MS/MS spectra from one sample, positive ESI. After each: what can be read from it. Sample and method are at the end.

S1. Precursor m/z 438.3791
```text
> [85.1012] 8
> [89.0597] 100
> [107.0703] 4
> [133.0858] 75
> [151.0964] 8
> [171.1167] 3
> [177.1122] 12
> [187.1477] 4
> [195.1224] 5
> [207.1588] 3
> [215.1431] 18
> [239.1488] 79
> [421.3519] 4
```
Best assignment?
C23H52NO6+; most likely C23H48O6 as [M+NH4]+. No structure assigned. Class: Organooxygen compounds. tR 11.1 min.
Assigned peaks: 239.1488 C10H23O6+; 195.1224 C8H19O5+; 151.0964 C6H15O4+; 85.1012 C6H13+
Chance of each structure for C23H48O6 [M+NH4]+: 2-[2-[2-[2-(2-tridecoxyethoxy)ethoxy]ethoxy]ethoxy]ethanol, CCCCCCCCCCCCCOCCOCCOCCOCCOCCO: 0.13; CCCCCCCCCCCC(C)OCCOCCOCCOCCOCCO (in silico): 0.08; CCCCCCCC(CCCCC)OCCOCCOCCOCCOCCO: 0.03; none of these: 0.76

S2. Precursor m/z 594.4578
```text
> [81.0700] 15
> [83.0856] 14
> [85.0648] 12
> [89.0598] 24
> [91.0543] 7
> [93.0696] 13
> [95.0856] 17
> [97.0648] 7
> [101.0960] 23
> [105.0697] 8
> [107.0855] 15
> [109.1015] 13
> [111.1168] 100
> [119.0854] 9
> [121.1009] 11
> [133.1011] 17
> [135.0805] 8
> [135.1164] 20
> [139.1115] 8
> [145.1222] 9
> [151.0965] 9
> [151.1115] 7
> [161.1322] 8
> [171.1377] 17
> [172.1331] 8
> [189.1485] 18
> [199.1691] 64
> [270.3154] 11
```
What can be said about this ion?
Candidate ion formulas, none certain: C31H64NO9+ (100% of fragment height). If C31H64NO9+: main product ions: 270.3154 C18H40N+, 199.1691 C12H23O2+, 189.1485 C10H21O3+, 172.1331 C9H18NO2+, 171.1377 C10H19O2+, 161.1322 C12H17+, 151.1115 C10H15O+, 151.0965 C6H15O4+, 145.1222 C8H17O2+, 139.1115 C9H15O+, 135.1164 C10H15+, 135.0805 C9H11O+, 133.1011 C10H13+, 121.1009 C9H13+, 119.0854 C9H11+, 111.1168 C8H15+, 109.1015 C8H13+, 107.0855 C8H11+, 105.0697 C8H9+, 101.0960 C6H13O+, 97.0648 C6H9O+, 95.0856 C7H11+, 93.0696 C7H9+, 91.0543 C7H7+, 85.0648 C5H9O+, 83.0856 C6H11+, 81.0700 C6H9+. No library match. tR 11.1 min.

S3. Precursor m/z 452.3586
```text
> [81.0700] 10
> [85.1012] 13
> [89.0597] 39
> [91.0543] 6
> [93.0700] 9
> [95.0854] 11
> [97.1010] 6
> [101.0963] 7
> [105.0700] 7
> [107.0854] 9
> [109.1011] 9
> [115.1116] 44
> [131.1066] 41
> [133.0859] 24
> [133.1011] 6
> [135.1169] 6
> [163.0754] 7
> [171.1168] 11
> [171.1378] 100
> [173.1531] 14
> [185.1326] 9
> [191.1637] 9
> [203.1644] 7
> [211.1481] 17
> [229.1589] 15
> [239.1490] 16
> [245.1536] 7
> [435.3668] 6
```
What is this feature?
C23H50NO7+; most likely C23H46O7 as [M+NH4]+. No structure assigned. A better scan would help confirm this. tR 11.1 min.
Assigned peaks: 245.1536 C16H21O2+; 239.1490 C10H23O6+; 229.1589 C16H21O+; 211.1481 C16H19+; 203.1644 C11H23O3+; 191.1637 C10H23O3+; 185.1326 C14H17+; 173.1531 C10H21O2+; 171.1378 C10H19O2+; 171.1168 C13H15+; 163.0754 C10H11O2+; 135.1169 C10H15+; 133.1011 C10H13+; 133.0859 C6H13O3+; 131.1066 C7H15O2+; 115.1116 C7H15O+; 109.1011 C8H13+; 107.0854 C8H11+; 105.0700 C8H9+; 101.0963 C6H13O+; 97.1010 C7H13+; 95.0854 C7H11+; 93.0700 C7H9+; 91.0543 C7H7+; 89.0597 C4H9O2+; 85.1012 C6H13+; 81.0700 C6H9+

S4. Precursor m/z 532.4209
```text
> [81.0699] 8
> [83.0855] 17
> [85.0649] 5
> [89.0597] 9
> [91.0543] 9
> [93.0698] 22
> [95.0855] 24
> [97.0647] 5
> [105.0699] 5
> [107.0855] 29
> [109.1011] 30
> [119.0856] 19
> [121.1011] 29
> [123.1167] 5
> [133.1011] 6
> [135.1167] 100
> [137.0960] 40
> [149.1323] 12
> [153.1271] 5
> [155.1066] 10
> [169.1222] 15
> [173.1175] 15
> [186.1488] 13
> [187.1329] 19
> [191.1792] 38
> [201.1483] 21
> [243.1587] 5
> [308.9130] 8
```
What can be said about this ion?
Best ion formula, uncertain: C29H58NO7+. tR 11.1 min.
Assigned peaks: 243.1587 C13H23O4+; 201.1483 C11H21O3+; 191.1792 C14H23+; 187.1329 C10H19O3+; 186.1488 C10H20NO2+; 173.1175 C9H17O3+; 169.1222 C10H17O2+; 155.1066 C9H15O2+; 153.1271 C10H17O+; 149.1323 C11H17+; 137.0960 C9H13O+; 135.1167 C10H15+; 133.1011 C10H13+; 123.1167 C9H15+; 121.1011 C9H13+; 119.0856 C9H11+; 109.1011 C8H13+; 107.0855 C8H11+; 105.0699 C8H9+; 97.0647 C6H9O+; 95.0855 C7H11+; 93.0698 C7H9+; 91.0543 C7H7+; 85.0649 C5H9O+; 83.0855 C6H11+; 81.0699 C6H9+

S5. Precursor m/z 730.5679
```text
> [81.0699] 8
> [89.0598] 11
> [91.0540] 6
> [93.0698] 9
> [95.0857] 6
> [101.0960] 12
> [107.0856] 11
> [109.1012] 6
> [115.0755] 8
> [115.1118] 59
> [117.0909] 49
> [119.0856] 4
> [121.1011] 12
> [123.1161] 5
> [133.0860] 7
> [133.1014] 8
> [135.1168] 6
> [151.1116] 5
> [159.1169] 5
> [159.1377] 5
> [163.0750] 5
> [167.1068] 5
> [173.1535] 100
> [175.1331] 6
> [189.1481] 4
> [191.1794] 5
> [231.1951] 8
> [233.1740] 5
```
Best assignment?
C37H80NO12+; most likely C37H76O12 as [M+NH4]+. No structure assigned. Class: Organooxygen compounds. tR 11.1 min.
Assigned peaks: 233.1740 C12H25O4+; 231.1951 C13H27O3+; 191.1794 C14H23+; 189.1481 C10H21O3+; 175.1331 C9H19O3+; 173.1535 C10H21O2+; 167.1068 C10H15O2+; 163.0750 C10H11O2+; 159.1377 C9H19O2+; 159.1169 C12H15+; 151.1116 C10H15O+; 135.1168 C10H15+; 133.1014 C10H13+; 133.0860 C6H13O3+; 123.1161 C9H15+; 121.1011 C9H13+; 119.0856 C9H11+; 117.0909 C6H13O2+; 115.1118 C7H15O+; 115.0755 C6H11O2+; 109.1012 C8H13+; 107.0856 C8H11+; 101.0960 C6H13O+; 95.0857 C7H11+; 93.0698 C7H9+; 91.0540 C7H7+; 89.0598 C4H9O2+; 81.0699 C6H9+
Chance of each structure for C37H76O12 [M+NH4]+: CCCCOCC(C)OCC(C)OCC(C)OCC(C)OCC(C)OCC(C)OCC(C)OCC(C)OCC(C)OCC(C)OCC(C)O: 0.38; CCCCOC(C)COC(C)COC(C)COC(C)COC(C)COC(C)COC(C)COC(C)COC(C)COC(C)COC(C)CO: 0.13; CCCCOCCCOCCCOCCCOCCCOCCCOCCCOCCCOCCCOCCCOCCCOCCCO: 0.03; none of these: 0.46

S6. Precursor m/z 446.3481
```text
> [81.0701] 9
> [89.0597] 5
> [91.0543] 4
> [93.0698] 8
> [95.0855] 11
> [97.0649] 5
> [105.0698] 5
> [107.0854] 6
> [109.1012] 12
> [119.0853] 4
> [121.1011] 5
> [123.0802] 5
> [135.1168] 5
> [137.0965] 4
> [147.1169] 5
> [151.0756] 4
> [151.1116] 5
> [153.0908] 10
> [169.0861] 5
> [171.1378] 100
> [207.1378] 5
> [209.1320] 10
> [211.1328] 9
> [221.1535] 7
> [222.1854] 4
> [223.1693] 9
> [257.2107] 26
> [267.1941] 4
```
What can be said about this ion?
Best ion formula, uncertain: C24H48NO6+. tR 11.1 min.
Assigned peaks: 257.2107 C15H29O3+; 223.1693 C14H23O2+; 221.1535 C14H21O2+; 211.1328 C12H19O3+; 209.1320 C16H17+; 207.1378 C13H19O2+; 171.1378 C10H19O2+; 169.0861 C9H13O3+; 153.0908 C9H13O2+; 151.1116 C10H15O+; 147.1169 C11H15+; 137.0965 C9H13O+; 135.1168 C10H15+; 123.0802 C8H11O+; 121.1011 C9H13+; 109.1012 C8H13+; 107.0854 C8H11+; 105.0698 C8H9+; 97.0649 C6H9O+; 95.0855 C7H11+; 93.0698 C7H9+; 91.0543 C7H7+; 81.0701 C6H9+
Chance of each structure for C24H44O6 [M+NH4]+: Sorbitan monooleate, CCCCCCCCC=CCCCCCCCC(=O)OCC(O)C1OCC(O)C1O: 0.23; 2,5,8,17,20,23-hexaoxatricyclo[22.6.0.09,16]triacontane, C1CCCC2OCCOCCOC3CCCCCCC3OCCOCCOC2CC1: 0.04; CC1CCC2OCCOCCOC3CCC(C)CCC3OCCOCCOC2CC1: 0.04; none of these: 0.69

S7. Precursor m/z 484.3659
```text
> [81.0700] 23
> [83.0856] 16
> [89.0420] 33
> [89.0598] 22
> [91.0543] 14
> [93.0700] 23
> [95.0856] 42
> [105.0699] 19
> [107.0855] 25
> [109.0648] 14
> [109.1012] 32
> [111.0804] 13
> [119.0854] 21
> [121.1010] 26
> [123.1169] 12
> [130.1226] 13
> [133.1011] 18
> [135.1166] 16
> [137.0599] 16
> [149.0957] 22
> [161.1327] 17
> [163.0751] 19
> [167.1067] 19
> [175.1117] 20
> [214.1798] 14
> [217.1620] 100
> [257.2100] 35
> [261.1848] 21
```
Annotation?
Fragments with one fitting formula: 167.1067 C10H15O2+, 161.1327 C12H17+, 149.0957 C10H13O+, 137.0599 C8H9O2+, 135.1166 C10H15+, 133.1011 C10H13+, 130.1226 C7H16NO+, 123.1169 C9H15+, 121.1010 C9H13+, 119.0854 C9H11+, 111.0804 C7H11O+, 109.1012 C8H13+, 109.0648 C7H9O+, 107.0855 C8H11+, 105.0699 C8H9+, 95.0856 C7H11+, 93.0700 C7H9+, 91.0543 C7H7+, 89.0598 C4H9O2+, 83.0856 C6H11+, 81.0700 C6H9+. No confident formula. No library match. tR 11.2 min.

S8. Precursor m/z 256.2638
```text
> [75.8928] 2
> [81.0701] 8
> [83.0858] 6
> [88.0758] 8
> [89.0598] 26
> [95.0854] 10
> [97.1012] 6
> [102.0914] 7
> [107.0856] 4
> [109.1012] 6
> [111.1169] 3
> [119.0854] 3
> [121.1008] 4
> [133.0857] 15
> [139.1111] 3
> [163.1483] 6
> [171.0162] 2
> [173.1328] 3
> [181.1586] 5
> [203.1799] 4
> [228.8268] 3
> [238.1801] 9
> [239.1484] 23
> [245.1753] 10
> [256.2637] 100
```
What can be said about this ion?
Best ion formula, uncertain: C16H34NO+. tR 11.2 min.

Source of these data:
Source given for the study: environmental samples
Mass spectrometer: Q Exactive
Study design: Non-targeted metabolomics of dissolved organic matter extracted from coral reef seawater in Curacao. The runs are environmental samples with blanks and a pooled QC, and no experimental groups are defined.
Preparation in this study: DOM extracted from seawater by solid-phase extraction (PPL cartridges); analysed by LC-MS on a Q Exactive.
Material: coral reef seawater dissolved organic matter
Method: Q Exactive LC-MS
Setting: coral reef
Extract: solid-phase extraction (PPL)
Study: DOM - Curacao Coral Reef
Keywords: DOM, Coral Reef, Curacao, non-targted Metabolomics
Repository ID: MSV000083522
